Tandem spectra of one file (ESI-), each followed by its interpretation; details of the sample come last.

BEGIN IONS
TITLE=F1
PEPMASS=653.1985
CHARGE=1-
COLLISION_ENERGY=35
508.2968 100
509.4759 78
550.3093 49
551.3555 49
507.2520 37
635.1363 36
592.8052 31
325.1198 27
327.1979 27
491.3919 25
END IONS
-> Ion formula probably C30H35O16-. What was isolated is the M+2 isotope of that ion. tR 41.7 min.

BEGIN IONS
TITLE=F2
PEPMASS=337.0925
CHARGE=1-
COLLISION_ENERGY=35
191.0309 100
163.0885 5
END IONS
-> Ion formula C16H17O8-; adduct and structure open. This scan alone may not settle the call. Some main peaks are unassigned, so the spectrum may be mixed. tR 41.1 min.

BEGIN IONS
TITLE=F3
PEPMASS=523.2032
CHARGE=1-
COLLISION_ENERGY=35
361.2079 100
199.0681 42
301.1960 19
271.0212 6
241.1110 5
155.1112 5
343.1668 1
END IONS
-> Candidate ion formulas, none certain: C30H30F3N2OS-, score 0.42. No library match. tR 41.7 min.

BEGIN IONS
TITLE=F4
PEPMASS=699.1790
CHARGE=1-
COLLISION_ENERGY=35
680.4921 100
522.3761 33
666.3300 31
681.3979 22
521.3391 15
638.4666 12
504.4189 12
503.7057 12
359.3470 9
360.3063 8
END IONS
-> Ion formula probably C30H35O19-. This scan alone may not settle the call. Some main peaks are unassigned, so the spectrum may be mixed. tR 43.7 min.

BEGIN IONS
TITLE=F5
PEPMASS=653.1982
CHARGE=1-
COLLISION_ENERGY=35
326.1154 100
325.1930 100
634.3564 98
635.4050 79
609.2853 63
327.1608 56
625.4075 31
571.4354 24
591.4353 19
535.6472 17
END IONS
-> Ion formula probably C30H35O16-. What was isolated is the M+2 isotope of that ion. tR 42.1 min.

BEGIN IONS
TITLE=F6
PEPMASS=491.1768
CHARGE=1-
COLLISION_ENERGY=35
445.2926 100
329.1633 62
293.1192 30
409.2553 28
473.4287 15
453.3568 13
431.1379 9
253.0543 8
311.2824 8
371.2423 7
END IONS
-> Ion formula probably C21H31O13-. Some main peaks are unassigned, so the spectrum may be mixed. tR 41.4 min.

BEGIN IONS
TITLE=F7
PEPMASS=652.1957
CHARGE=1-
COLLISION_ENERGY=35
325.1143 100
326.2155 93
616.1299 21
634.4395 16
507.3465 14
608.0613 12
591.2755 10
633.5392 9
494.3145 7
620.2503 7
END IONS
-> Ion formula probably C30H35O16-. What was isolated is the M+1 isotope of that ion. tR 42.1 min.

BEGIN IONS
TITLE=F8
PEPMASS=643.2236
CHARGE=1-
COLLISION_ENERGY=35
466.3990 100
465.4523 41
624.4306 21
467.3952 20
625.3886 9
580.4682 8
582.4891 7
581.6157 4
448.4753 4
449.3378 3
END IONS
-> Ion formula probably C29H39O16-. Some main peaks are unassigned, so the spectrum may be mixed. tR 43.2 min.

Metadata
Listed for the study as a whole: Petroselinum crispum, blank sample
Acquired on: LTQ-FT (Thermo Fisher Scientific)
Sample: organism: Petroselinum crispum; treatment: cultivation shelf grown, 34S labeled; tissue: shoot
Data set: LC-MS analysis of parsley
